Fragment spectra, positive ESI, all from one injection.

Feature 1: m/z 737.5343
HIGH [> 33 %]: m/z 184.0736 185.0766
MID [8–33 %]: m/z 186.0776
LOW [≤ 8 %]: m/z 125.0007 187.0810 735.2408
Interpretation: A weak lead: PC O-34:6, C42H74NO7P, [M+H]+. The selected precursor is its M+1 isotope peak. Eluted at 391 s.

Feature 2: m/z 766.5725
HIGH [> 33 %]: m/z 184.0739 625.5188 766.5663
MID [8–33 %]: m/z 339.2897
LOW [≤ 8 %]: m/z 526.3292 764.1346
Interpretation: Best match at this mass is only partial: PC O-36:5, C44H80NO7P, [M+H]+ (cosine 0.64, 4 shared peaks). Eluted at 392 s.

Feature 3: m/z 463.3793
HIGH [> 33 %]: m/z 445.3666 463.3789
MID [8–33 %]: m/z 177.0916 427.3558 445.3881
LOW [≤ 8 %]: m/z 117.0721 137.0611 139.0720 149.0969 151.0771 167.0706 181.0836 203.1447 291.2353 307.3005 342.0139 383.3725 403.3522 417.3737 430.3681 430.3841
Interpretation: Mass differences fit CH2O2 to 417.3737. Formula candidates: C29H51O4+, score 0.89. If right, neutral C29H50O4, [M+H]+. If C29H51O4+: peaks explained: 445.3666 C29H49O3+, 427.3558 C29H47O2+, 417.3737 C28H49O2+, 307.3005 C21H39O+, 177.0916 C11H13O2+, 167.0706 C9H11O3+, 149.0969 C10H13O+. Eluted at 393 s.

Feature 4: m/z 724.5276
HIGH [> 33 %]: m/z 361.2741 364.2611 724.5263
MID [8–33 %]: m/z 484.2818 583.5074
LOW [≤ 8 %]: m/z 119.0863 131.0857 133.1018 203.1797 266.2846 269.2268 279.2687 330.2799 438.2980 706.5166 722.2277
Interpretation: A weak lead: PE O-36:5, C41H74NO7P, [M+H]+. Eluted at 398 s.
Peak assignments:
m/z 203.1797 C15H23+
m/z 266.2846 C18H36N+
m/z 269.2268 C20H29+
m/z 279.2687 C19H35O+
m/z 361.2741 C23H37O3+
m/z 364.2611 C18H39NO4P+
m/z 484.2818 C25H43NO6P+
m/z 583.5074 C39H67O3+
m/z 706.5166 C41H73NO6P+ (loss of H2O)
m/z 724.5263 C41H75NO7P+ (precursor)

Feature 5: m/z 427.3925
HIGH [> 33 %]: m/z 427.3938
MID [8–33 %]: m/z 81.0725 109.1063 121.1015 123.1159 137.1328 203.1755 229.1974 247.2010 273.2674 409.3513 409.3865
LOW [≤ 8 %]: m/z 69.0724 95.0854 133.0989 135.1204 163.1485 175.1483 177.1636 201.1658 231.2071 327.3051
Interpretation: Composition C30H51O+; not identified further. Eluted at 401 s.

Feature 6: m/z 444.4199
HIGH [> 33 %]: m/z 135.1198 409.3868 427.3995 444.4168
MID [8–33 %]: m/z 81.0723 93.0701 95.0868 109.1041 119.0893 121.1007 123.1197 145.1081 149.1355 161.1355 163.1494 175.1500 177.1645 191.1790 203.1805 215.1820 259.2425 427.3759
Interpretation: Small ions: 145.1081 C5H13N4O+, 121.1007 C9H13+, 93.0701 C7H9+. Eluted at 401 s.

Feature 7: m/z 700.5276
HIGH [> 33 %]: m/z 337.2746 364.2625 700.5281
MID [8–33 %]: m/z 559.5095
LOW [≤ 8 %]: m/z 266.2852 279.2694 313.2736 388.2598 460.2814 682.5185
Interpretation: A weak lead: PE O-34:3, C39H74NO7P, [M+H]+. Eluted at 401 s.
Peak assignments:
m/z 266.2852 C18H36N+
m/z 313.2736 C19H37O3+
m/z 337.2746 C21H37O3+
m/z 460.2814 C23H43NO6P+
m/z 559.5095 C37H67O3+
m/z 700.5281 C39H75NO7P+ (precursor)

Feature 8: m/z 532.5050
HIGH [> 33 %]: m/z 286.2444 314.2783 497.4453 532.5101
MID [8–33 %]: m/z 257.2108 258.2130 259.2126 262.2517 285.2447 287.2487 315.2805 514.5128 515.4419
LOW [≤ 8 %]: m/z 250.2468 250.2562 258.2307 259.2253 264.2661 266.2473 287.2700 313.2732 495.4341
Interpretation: Ion formula probably C35H66NO2+. This scan alone may not settle the call. Some main peaks are unassigned, so the spectrum may be mixed. Eluted at 404 s.

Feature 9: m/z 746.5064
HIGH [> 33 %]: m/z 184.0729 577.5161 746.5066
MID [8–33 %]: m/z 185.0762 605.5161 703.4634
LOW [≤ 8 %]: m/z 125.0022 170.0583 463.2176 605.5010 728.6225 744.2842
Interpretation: Ion formula probably C41H74NNaO7P+. Class: Glycerophospholipids. This scan alone may not settle the call. Eluted at 404 s.
Peak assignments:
m/z 577.5161 C35H70NaO4+
m/z 746.5066 C41H74NNaO7P+ (precursor)

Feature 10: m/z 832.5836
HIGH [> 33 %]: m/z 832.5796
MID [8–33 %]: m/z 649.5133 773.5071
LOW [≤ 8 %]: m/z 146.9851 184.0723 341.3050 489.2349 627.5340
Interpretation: C46H84NNaO8P+; most likely C46H84NO8P as [M+Na]+. No structure assigned. Class: Glycerophospholipids. Eluted at 410 s.
Peak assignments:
m/z 341.3050 C21H41O3+
m/z 773.5071 C43H75NaO8P+ (loss of C3H9N)
m/z 832.5796 C46H84NNaO8P+ (precursor)

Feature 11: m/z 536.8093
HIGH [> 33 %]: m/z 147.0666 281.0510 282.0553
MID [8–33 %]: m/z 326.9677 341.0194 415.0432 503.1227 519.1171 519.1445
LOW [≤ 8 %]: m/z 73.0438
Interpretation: Likely siloxane background ion. This scan alone may not settle the call. Eluted at 411 s.

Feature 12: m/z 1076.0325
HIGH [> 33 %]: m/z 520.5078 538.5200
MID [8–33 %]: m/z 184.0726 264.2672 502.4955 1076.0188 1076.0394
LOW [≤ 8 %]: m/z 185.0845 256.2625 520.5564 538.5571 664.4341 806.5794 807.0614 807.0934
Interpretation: Composition C68H135N2O6+; not identified further. Some main peaks are unassigned, so the spectrum may be mixed. Eluted at 413 s.

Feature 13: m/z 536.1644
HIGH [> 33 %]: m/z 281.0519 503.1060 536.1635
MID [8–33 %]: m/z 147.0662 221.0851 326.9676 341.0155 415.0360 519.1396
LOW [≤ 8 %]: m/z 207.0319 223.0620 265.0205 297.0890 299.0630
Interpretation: Likely siloxane background ion. Eluted at 413 s.

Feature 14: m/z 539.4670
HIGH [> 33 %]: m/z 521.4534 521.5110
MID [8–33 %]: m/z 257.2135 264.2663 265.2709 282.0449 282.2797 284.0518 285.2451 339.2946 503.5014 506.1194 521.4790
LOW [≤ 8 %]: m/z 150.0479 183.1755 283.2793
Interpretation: Ion formula probably C33H63O5+. This scan alone may not settle the call. Eluted at 416 s.

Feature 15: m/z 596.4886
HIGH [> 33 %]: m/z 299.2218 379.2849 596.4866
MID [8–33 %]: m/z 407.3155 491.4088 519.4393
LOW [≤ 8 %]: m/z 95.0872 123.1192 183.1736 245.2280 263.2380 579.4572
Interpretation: Ion formula probably C35H66NO6+. Eluted at 417 s.
Peak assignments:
m/z 263.2380 C18H31O+
m/z 299.2218 C17H31O4+
m/z 379.2849 C23H39O4+
m/z 407.3155 C25H43O4+
m/z 491.4088 C31H55O4+
m/z 519.4393 C33H59O4+ (loss of C2H7NO2)
m/z 596.4866 C35H66NO6+ (precursor)

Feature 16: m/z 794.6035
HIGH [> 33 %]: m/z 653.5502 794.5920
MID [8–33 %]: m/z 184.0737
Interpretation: A weak lead: PC O-38:5, C46H84NO7P, [M+H]+. Eluted at 420 s.
Peak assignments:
m/z 184.0737 C5H15NO4P+

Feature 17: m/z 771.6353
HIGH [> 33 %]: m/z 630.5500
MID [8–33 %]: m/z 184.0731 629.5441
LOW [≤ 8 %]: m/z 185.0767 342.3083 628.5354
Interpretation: A weak lead: SM 39:2;O2, C44H87N2O6P, [M+H]+. Eluted at 422 s.
Peak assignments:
m/z 184.0731 C5H15NO4P+

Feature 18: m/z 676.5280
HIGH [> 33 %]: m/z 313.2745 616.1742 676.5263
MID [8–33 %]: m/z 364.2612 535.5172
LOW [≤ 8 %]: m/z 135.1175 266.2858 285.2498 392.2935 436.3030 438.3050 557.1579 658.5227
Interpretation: Composition C37H75NO7P+; not identified further. This scan alone may not settle the call. Eluted at 424 s.

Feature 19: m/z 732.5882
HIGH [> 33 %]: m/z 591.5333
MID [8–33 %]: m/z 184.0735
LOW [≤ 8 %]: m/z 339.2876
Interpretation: Probably PC O-33:1, C41H82NO7P, as [M+H]+. Eluted at 426 s.
Peak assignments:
m/z 184.0735 C5H15NO4P+
m/z 591.5333 C38H71O4+

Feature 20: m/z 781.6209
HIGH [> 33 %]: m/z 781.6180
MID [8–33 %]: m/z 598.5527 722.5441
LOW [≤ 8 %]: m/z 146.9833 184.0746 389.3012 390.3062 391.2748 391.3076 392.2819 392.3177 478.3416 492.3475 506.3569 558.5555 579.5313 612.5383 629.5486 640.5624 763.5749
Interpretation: Probably SM 38:1;O2, C43H87N2O6P, as [M+Na]+. This scan alone may not settle the call. Eluted at 427 s.
Peak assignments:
m/z 392.3177 C24H42NO3+
m/z 478.3416 C26H50NNaO3P+
m/z 598.5527 C38H73NNaO2+
m/z 722.5441 C40H78NNaO6P+ (loss of C3H9N)
m/z 781.6180 C43H87N2NaO6P+ (precursor)

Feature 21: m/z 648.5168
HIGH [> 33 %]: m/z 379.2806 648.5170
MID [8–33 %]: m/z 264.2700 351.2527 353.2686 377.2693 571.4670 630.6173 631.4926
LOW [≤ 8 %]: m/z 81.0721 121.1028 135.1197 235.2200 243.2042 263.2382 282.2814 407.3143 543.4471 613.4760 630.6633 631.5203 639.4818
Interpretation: Ion formula probably C39H70NO6+. This scan alone may not settle the call. Eluted at 436 s.

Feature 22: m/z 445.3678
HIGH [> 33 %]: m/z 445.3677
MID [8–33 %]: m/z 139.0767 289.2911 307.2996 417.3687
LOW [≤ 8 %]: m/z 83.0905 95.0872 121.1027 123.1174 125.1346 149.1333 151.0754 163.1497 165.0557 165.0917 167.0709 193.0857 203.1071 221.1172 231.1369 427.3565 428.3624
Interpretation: Composition C29H49O3+; not identified further. Eluted at 438 s.
Peak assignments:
m/z 123.1174 C9H15+
m/z 149.1333 C11H17+
m/z 151.0754 C9H11O2+
m/z 165.0557 C9H9O3+
m/z 165.0917 C10H13O2+
m/z 167.0709 C9H11O3+
m/z 193.0857 C11H13O3+
m/z 203.1071 C13H15O2+
m/z 221.1172 C13H17O3+
m/z 289.2911 C21H37+
m/z 307.2996 C21H39O+
m/z 427.3565 C29H47O2+ (loss of H2O)
m/z 445.3677 C29H49O3+ (precursor)

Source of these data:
Study organism: Homo sapiens/Rattus norvegicus
Method: QTOF positive mode
Dataset: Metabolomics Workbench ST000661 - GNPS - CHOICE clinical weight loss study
